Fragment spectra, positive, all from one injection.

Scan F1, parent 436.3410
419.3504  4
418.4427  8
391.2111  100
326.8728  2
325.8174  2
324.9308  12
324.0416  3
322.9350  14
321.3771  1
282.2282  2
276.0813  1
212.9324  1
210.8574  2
Ion formula probably C26H46NO4+. This scan alone may not settle the call. Some main peaks are unassigned, so the spectrum may be mixed. Eluted at 42.4 min.

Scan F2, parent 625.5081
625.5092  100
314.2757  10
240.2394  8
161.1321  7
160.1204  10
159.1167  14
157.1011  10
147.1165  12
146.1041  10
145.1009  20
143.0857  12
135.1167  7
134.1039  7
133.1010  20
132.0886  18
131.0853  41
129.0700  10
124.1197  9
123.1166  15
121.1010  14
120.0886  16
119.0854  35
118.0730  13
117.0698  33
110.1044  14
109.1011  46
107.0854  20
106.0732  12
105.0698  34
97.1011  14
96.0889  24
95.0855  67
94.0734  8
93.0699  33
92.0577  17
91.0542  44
Low-mass fragments fit 161.1321 C12H17+, 159.1167 C12H15+, 157.1011 C12H13+, 147.1165 C11H15+, 145.1009 C11H13+, 143.0857 C11H11+, 135.1167 C10H15+, 133.1010 C10H13+, 131.0853 C10H11+, 129.0700 C10H9+, 123.1166 C9H15+, 121.1010 C9H13+, 119.0854 C9H11+, 117.0698 C9H9+, 109.1011 C8H13+, 107.0854 C8H11+, 105.0698 C8H9+, 97.1011 C7H13+, 95.0855 C7H11+, 93.0699 C7H9+, 91.0542 C7H7+. Commonly read as 91.0542 (benzyl or tropylium), though other structures fit. Eluted at 42.5 min.

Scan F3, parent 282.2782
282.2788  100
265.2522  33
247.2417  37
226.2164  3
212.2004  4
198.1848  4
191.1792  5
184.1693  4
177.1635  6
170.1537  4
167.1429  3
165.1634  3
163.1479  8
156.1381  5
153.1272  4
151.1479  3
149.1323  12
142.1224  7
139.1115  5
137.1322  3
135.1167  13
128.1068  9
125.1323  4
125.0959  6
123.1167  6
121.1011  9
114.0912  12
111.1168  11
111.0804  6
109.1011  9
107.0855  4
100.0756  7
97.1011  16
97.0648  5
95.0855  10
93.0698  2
Tentatively the lipid FA 18:1 amide (C18H35NO, [M+H]+). Estimated probability 0.50. Eluted at 42.5 min.
Peaks: 93.0698 C7H9+ (C11H27NO lost); 95.0855 C7H11+ (C11H25NO lost); 97.0648 C6H9O+ (C12H27N lost); 97.1011 C7H13+ (C11H23NO lost); 100.0756 C5H10NO+ (C13H26 lost); 107.0855 C8H11+ (C10H25NO lost); 109.1011 C8H13+ (C10H23NO lost); 111.0804 C7H11O+ (C11H25N lost); 111.1168 C8H15+ (C10H21NO lost); 114.0912 C6H12NO+ (C12H24 lost); 121.1011 C9H13+ (C9H23NO lost); 123.1167 C9H15+ (C9H21NO lost); 125.0959 C8H13O+ (C10H23N lost); 125.1323 C9H17+ (C9H19NO lost); 128.1068 C7H14NO+ (C11H22 lost); 135.1167 C10H15+ (C8H21NO lost); 137.1322 C10H17+ (C8H19NO lost); 139.1115 C9H15O+ (C9H21N lost); 142.1224 C8H16NO+ (C10H20 lost); 149.1323 C11H17+ (C7H19NO lost); 151.1479 C11H19+ (C7H17NO lost); 153.1272 C10H17O+ (C8H19N lost); 156.1381 C9H18NO+ (C9H18 lost); 165.1634 C12H21+ (C6H15NO lost); 167.1429 C11H19O+ (C7H17N lost); 170.1537 C10H20NO+ (C8H16 lost); 184.1693 C11H22NO+ (C7H14 lost); 198.1848 C12H24NO+ (C6H12 lost); 212.2004 C13H26NO+ (C5H10 lost); 226.2164 C14H28NO+ (C4H8 lost); 247.2417 C18H31+ (H2O + NH3 lost); 265.2522 C18H33O+ (NH3 lost); 282.2788 C18H36NO+ (precursor)

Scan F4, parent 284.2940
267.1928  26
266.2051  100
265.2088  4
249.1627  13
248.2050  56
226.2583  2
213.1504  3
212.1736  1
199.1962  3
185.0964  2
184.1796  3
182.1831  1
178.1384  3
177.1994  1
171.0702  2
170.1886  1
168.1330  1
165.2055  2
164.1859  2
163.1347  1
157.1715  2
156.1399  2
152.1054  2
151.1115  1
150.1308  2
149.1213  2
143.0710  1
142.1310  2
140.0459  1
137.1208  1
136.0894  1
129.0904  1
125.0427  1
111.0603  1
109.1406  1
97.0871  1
Ion formula probably C18H38NO+. Some main peaks are unassigned, so the spectrum may be mixed. Eluted at 42.5 min.

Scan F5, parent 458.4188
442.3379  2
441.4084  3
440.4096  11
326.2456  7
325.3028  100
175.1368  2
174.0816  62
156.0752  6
Ion formula probably C27H56NO4+. This scan alone may not settle the call. Some main peaks are unassigned, so the spectrum may be mixed. Eluted at 42.7 min.

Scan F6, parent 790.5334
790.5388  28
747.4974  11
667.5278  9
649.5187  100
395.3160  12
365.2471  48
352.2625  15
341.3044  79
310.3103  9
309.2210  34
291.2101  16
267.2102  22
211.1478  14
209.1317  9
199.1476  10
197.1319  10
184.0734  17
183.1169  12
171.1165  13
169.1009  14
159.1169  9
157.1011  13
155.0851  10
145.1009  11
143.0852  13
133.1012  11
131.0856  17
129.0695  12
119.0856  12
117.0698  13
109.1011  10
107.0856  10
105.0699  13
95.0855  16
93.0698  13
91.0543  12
Ion formula probably C45H77NO8P+. Estimated probability 0.86. Eluted at 42.8 min.
Peaks: 91.0543 C7H7+; 93.0698 C7H9+; 95.0855 C7H11+; 105.0699 C8H9+; 107.0856 C8H11+; 109.1011 C8H13+; 117.0698 C9H9+; 119.0856 C9H11+; 129.0695 C10H9+; 131.0856 C10H11+; 133.1012 C10H13+; 143.0852 C11H11+; 145.1009 C11H13+; 155.0851 C12H11+; 157.1011 C12H13+; 159.1169 C12H15+; 169.1009 C13H13+; 171.1165 C13H15+; 183.1169 C14H15+; 184.0734 C5H15NO4P+; 197.1319 C15H17+; 199.1476 C15H19+; 209.1317 C16H17+; 211.1478 C16H19+; 267.2102 C20H27+; 291.2101 C22H27+; 309.2210 C22H29O+; 310.3103 C20H40NO+; 341.3044 C21H41O3+; 352.2625 C24H34NO+; 365.2471 C25H33O2+; 395.3160 C24H43O4+; 649.5187 C43H69O4+ (C2H8NO4P lost); 667.5278 C43H71O5+ (C2H6NO3P lost); 747.4974 C43H72O8P+ (C2H5N lost); 790.5388 C45H77NO8P+ (precursor)

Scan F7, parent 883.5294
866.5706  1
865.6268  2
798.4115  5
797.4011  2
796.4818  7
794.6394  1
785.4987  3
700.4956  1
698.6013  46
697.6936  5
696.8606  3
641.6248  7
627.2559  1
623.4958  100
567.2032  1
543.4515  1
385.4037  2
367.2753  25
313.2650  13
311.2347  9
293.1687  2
Likely the lipid PI 38:6 (C47H79O13P, [M+H]+). Estimated probability 0.71. Eluted at 42.9 min.
Peaks: 311.2347 C15H36O4P+

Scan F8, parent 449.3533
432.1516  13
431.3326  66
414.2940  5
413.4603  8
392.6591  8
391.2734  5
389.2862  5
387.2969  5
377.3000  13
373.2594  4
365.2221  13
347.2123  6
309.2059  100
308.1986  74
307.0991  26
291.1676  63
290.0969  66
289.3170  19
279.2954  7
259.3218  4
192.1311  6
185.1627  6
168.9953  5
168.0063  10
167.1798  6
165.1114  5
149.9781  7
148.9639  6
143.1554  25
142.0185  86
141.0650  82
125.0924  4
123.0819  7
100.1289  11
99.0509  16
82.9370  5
Low-mass fragments fit 167.1798 C12H23+, 141.0650 C6H9N2O2+. Eluted at 42.9 min.

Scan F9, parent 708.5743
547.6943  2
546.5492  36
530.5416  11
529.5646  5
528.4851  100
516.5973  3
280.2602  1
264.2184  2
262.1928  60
Ion formula probably C42H78NO7+. This scan alone may not settle the call. Eluted at 43.1 min.

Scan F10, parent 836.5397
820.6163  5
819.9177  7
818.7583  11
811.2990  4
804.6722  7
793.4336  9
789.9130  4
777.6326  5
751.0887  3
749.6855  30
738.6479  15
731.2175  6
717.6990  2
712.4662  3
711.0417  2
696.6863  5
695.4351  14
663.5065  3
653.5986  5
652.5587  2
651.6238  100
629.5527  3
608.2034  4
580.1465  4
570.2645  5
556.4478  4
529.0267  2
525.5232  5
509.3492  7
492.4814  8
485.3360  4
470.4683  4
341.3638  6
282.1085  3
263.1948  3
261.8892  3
Ion formula probably C46H79NO10P+. This scan alone may not settle the call. Some main peaks are unassigned, so the spectrum may be mixed. Eluted at 43.1 min.

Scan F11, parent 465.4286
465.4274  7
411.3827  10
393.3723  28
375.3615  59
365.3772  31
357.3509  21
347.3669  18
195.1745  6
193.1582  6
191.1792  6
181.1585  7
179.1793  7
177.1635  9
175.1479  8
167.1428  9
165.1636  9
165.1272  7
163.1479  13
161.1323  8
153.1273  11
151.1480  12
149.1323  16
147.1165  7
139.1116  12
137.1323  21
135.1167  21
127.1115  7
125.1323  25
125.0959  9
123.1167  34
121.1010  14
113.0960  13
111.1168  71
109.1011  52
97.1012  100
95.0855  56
Ion formula probably C30H57O3+. Estimated probability 0.58. Eluted at 43.1 min.
Peaks: 95.0855 C7H11+; 97.1012 C7H13+; 109.1011 C8H13+; 111.1168 C8H15+; 113.0960 C7H13O+; 121.1010 C9H13+; 123.1167 C9H15+; 125.0959 C8H13O+; 125.1323 C9H17+; 127.1115 C8H15O+; 135.1167 C10H15+; 137.1323 C10H17+; 139.1116 C9H15O+; 147.1165 C11H15+; 149.1323 C11H17+; 151.1480 C11H19+; 153.1273 C10H17O+; 161.1323 C12H17+; 163.1479 C12H19+; 165.1272 C11H17O+; 165.1636 C12H21+; 167.1428 C11H19O+; 175.1479 C13H19+; 177.1635 C13H21+; 179.1793 C13H23+; 181.1585 C12H21O+; 191.1792 C14H23+; 193.1582 C13H21O+; 195.1745 C13H23O+; 347.3669 C25H47+ (C5H10O3 lost); 365.3772 C25H49O+ (C5H8O2 lost); 375.3615 C26H47O+ (C4H10O2 lost); 393.3723 C26H49O2+ (C4H8O lost); 411.3827 C26H51O3+ (C4H6 lost); 465.4274 C30H57O3+ (precursor)

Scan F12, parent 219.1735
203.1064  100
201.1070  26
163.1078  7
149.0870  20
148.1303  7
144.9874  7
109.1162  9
Ion formula probably C15H23O+. Some main peaks are unassigned, so the spectrum may be mixed. Eluted at 43.2 min.

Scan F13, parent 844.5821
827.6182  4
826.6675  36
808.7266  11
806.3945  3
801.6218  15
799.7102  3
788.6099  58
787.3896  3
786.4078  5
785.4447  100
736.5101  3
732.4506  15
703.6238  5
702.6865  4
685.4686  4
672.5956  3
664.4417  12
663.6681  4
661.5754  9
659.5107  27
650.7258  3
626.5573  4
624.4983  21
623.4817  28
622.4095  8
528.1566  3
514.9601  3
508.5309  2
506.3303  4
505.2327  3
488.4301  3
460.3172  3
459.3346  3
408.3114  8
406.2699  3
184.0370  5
Ion formula probably C49H83NO8P+. Some main peaks are unassigned, so the spectrum may be mixed. Eluted at 43.2 min.

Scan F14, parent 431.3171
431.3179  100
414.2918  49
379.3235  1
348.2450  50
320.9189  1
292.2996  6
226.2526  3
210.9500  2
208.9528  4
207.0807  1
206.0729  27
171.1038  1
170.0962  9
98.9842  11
Mass differences fit NH3 to 414.2918. Low-mass fragments fit 170.0962 C12H12N+. Tentative formulas, best first: C27H44ClN2+ (score 0.46, explains 80%). Eluted at 43.3 min.

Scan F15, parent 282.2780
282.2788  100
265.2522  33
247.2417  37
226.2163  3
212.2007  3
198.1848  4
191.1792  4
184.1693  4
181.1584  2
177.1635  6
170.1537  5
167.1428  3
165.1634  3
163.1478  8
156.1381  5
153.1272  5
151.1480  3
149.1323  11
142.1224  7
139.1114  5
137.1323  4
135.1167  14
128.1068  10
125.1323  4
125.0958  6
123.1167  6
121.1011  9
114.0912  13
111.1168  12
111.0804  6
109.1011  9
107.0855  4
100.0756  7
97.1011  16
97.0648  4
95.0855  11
Tentatively the lipid FA 18:1 amide (C18H35NO, [M+H]+). Estimated probability 0.53. Eluted at 43.5 min.
Peaks: 95.0855 C7H11+ (C11H25NO lost); 97.0648 C6H9O+ (C12H27N lost); 97.1011 C7H13+ (C11H23NO lost); 100.0756 C5H10NO+ (C13H26 lost); 107.0855 C8H11+ (C10H25NO lost); 109.1011 C8H13+ (C10H23NO lost); 111.0804 C7H11O+ (C11H25N lost); 111.1168 C8H15+ (C10H21NO lost); 114.0912 C6H12NO+ (C12H24 lost); 121.1011 C9H13+ (C9H23NO lost); 123.1167 C9H15+ (C9H21NO lost); 125.0958 C8H13O+ (C10H23N lost); 125.1323 C9H17+ (C9H19NO lost); 128.1068 C7H14NO+ (C11H22 lost); 135.1167 C10H15+ (C8H21NO lost); 137.1323 C10H17+ (C8H19NO lost); 139.1114 C9H15O+ (C9H21N lost); 142.1224 C8H16NO+ (C10H20 lost); 149.1323 C11H17+ (C7H19NO lost); 151.1480 C11H19+ (C7H17NO lost); 153.1272 C10H17O+ (C8H19N lost); 156.1381 C9H18NO+ (C9H18 lost); 165.1634 C12H21+ (C6H15NO lost); 167.1428 C11H19O+ (C7H17N lost); 170.1537 C10H20NO+ (C8H16 lost); 181.1584 C12H21O+ (C6H15N lost); 184.1693 C11H22NO+ (C7H14 lost); 198.1848 C12H24NO+ (C6H12 lost); 212.2007 C13H26NO+ (C5H10 lost); 226.2163 C14H28NO+ (C4H8 lost); 247.2417 C18H31+ (H2O + NH3 lost); 265.2522 C18H33O+ (NH3 lost); 282.2788 C18H36NO+ (precursor)

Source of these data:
Sample origin: Mus musculus
Instrument: LTQ Orbitrap Velos
Run details: treatment: mock (PBS); method: LC-MS/MS lipidomics, positive mode, C18 150 mm; material: brain cortex; extract: MPLEx chloroform/methanol, lipid phase; strain: C57BL/6J; time: 1 days
Title: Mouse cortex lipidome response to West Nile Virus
